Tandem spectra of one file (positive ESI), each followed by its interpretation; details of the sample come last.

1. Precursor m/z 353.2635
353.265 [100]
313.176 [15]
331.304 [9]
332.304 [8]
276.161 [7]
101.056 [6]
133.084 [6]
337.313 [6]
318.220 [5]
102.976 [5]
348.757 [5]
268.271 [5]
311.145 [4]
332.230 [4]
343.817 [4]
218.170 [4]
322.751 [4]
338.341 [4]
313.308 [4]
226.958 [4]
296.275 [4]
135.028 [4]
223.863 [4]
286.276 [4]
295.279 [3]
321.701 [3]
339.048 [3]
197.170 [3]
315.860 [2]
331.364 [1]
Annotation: Best ion formula, uncertain: C19H38NaO4+. Another ion of the same compound would help confirm this. tR 7.5 min.

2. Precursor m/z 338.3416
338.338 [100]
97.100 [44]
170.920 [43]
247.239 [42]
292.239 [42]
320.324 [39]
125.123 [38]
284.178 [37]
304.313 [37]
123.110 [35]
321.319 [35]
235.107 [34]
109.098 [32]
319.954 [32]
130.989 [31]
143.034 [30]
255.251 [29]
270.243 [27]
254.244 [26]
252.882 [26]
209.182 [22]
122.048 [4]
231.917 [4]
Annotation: Best ion formula, uncertain: C22H44NO+. This scan alone may not settle the call. Some main peaks are unassigned, so the spectrum may be mixed. tR 7.4 min.

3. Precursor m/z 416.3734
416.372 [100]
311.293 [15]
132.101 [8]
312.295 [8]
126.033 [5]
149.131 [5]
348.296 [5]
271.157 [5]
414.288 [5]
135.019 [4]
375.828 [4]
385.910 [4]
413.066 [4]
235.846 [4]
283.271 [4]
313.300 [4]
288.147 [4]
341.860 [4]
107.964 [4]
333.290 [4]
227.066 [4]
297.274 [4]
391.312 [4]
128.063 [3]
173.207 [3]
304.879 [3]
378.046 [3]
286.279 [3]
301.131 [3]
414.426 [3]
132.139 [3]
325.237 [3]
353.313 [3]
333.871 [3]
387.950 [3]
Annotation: Best ion formula, uncertain: C24H50NO4+. tR 6.8 min.

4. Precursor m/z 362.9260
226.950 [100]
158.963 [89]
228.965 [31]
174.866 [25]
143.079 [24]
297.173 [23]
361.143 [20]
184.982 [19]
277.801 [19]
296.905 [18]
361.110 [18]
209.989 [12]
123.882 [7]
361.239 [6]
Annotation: Reads as inorganic or metal-containing ion. (p = 0.65). tR 10.1 min.

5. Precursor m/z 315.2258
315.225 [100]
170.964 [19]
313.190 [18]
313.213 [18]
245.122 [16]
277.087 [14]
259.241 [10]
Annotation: Best ion formula, uncertain: C14H32N2NaO4+. Another ion of the same compound would help confirm this. tR 10.1 min.

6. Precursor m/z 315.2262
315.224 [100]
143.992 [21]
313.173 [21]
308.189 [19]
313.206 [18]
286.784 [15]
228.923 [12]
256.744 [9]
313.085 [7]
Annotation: Composition C14H32N2NaO4+; not identified further. Another ion of the same compound would help confirm this. tR 10.1 min.

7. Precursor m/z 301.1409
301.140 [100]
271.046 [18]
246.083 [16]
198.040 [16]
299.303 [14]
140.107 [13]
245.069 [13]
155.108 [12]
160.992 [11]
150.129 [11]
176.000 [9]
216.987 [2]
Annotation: Best ion formula, uncertain: C16H22NaO4+. Another ion of the same compound would help confirm this. tR 6.5 min.

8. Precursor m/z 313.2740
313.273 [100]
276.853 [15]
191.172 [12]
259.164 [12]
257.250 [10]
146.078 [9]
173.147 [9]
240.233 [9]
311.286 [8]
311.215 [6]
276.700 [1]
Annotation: Best ion formula, uncertain: C19H37O3+. Another ion of the same compound would help confirm this. tR 7.5 min.

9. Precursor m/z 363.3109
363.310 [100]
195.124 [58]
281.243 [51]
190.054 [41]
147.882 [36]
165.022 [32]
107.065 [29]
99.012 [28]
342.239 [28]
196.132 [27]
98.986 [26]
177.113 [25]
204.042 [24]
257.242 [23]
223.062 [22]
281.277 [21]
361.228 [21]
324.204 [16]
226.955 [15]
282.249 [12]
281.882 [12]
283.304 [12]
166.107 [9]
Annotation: Best ion formula, uncertain: C20H43O5+. This scan alone may not settle the call. Some main peaks are unassigned, so the spectrum may be mixed. tR 6.9 min.

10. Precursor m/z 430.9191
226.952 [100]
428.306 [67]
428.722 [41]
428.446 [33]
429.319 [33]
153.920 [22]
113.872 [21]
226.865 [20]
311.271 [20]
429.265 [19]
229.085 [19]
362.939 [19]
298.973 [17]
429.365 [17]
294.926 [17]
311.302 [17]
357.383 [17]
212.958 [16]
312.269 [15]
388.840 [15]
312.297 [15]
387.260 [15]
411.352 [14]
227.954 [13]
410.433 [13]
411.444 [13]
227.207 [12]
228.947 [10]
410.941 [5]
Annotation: Reads as inorganic or metal-containing ion. This scan alone may not settle the call. (p = 0.55). tR 9.2 min.

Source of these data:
Species named by the depositors: Homo sapiens
MS platform: maXis
Dataset: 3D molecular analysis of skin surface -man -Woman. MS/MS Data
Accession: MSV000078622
